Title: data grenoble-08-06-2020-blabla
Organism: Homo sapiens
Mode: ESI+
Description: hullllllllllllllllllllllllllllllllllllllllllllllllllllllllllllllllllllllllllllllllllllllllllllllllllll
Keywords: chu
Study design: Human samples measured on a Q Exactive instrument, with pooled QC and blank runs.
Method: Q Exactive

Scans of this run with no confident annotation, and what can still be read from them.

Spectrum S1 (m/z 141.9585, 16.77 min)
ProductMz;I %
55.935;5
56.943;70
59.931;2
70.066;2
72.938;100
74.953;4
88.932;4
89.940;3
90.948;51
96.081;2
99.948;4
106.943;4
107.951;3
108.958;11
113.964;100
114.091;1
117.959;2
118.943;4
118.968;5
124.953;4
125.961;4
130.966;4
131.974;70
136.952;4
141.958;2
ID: Reads as inorganic or metal-containing ion. (p = 0.80)

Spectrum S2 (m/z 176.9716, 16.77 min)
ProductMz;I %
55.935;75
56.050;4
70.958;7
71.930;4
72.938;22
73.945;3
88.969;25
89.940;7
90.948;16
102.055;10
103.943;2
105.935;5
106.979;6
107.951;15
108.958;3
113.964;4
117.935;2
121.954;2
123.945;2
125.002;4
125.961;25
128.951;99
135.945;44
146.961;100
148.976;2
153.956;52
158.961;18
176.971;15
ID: Reads as inorganic or metal-containing ion. (p = 0.80)

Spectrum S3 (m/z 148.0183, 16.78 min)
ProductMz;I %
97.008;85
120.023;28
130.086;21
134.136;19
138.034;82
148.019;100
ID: Mass differences fit CO to 120.023.

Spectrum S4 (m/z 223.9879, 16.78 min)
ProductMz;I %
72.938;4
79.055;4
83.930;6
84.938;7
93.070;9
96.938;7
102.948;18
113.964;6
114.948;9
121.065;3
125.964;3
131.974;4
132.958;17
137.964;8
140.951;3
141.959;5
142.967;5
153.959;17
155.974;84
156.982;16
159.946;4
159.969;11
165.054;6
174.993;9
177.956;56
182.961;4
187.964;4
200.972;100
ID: Reads as inorganic or metal-containing ion. (p = 0.80)

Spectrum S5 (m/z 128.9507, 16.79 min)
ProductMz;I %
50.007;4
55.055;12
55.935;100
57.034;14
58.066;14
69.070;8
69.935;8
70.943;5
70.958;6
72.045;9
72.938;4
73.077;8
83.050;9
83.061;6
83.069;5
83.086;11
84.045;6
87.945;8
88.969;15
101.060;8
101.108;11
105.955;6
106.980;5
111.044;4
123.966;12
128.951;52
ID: Reads as inorganic or metal-containing ion. This scan alone may not settle the call. (p = 0.78)

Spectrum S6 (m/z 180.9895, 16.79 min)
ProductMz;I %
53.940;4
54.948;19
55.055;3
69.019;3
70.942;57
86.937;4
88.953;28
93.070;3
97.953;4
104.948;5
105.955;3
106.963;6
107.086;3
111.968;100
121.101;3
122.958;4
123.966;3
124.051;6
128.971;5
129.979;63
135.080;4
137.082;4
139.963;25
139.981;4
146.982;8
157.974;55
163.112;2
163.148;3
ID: Reads as inorganic or metal-containing ion. (p = 0.80)

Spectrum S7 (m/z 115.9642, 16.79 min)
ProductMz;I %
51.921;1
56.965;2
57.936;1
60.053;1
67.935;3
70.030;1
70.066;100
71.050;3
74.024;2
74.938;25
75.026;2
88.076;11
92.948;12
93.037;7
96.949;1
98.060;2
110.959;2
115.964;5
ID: Reads as nickel adduct ion (NiC2H4NO+). This scan alone may not settle the call. (p = 0.81)

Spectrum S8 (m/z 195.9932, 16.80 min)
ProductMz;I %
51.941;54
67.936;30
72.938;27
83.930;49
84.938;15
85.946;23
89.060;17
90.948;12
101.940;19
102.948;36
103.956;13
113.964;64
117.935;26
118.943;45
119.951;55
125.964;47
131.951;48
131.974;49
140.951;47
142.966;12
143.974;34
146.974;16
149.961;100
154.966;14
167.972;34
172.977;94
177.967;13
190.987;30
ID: Reads as inorganic or metal-containing ion. (p = 0.80)

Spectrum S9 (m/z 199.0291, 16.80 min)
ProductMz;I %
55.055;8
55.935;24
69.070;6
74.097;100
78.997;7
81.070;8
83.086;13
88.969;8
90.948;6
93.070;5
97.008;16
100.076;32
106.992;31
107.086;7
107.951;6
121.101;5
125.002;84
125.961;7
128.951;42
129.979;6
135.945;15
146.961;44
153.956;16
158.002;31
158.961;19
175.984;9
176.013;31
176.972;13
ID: Reads as inorganic or metal-containing ion. (p = 0.80)

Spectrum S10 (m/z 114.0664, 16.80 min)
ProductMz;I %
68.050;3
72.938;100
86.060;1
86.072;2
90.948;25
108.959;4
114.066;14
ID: Tentative composition C4H8N3O+. This scan alone may not settle the call. Much of the strong signal is not assigned to this ion.

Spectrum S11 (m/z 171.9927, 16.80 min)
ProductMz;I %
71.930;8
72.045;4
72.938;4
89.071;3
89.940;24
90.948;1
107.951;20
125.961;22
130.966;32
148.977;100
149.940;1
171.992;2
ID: Reads as inorganic or metal-containing ion. (p = 0.80)

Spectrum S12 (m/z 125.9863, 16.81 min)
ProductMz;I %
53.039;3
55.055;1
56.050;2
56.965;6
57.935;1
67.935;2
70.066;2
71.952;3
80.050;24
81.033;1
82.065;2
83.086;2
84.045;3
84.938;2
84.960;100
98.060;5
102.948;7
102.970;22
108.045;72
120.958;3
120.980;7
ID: Reads as calcium adduct ion (CaC3H4NO2+). (p = 0.65)

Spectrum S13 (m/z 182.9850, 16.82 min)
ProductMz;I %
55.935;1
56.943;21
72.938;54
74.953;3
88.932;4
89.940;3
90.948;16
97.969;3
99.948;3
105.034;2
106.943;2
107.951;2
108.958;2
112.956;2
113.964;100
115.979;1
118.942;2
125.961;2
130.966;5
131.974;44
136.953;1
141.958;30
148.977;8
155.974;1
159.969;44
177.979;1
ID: Reads as inorganic or metal-containing ion. (p = 0.80)

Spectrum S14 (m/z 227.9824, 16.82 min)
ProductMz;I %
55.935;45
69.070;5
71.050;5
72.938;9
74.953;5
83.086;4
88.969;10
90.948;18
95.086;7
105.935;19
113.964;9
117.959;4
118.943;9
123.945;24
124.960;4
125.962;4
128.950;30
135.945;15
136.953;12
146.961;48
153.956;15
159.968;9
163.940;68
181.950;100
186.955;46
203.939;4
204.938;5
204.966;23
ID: Reads as inorganic or metal-containing ion. (p = 0.80)

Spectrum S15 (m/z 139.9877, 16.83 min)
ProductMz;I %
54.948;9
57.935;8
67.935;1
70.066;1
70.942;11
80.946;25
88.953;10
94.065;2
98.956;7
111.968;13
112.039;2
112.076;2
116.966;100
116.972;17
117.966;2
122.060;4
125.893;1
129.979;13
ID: Reads as inorganic or metal-containing ion. (p = 0.80)

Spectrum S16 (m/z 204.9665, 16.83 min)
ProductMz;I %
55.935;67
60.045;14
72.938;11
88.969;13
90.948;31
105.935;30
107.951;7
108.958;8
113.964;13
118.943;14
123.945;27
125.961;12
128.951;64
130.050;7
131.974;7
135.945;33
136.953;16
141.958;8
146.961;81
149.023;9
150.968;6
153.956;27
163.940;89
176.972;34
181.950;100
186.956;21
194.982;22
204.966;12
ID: Reads as inorganic or metal-containing ion. (p = 0.80)

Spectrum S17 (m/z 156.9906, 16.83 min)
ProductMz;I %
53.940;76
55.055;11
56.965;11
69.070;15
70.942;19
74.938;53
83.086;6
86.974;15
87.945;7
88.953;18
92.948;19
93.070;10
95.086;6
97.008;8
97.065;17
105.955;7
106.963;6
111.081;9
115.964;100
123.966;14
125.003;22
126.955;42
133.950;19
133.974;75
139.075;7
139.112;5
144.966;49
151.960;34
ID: Reads as inorganic or metal-containing ion. (p = 0.80)

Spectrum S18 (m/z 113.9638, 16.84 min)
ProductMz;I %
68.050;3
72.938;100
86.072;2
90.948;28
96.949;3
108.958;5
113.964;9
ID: Reads as iron adduct ion (FeC2H4NO+). (p = 0.97)

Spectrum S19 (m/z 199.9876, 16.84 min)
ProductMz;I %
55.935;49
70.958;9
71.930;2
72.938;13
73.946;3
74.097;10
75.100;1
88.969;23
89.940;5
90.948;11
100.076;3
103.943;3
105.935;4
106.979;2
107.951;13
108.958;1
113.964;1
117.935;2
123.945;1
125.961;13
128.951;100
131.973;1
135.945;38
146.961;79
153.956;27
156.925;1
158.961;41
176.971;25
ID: Reads as inorganic or metal-containing ion. (p = 0.80)
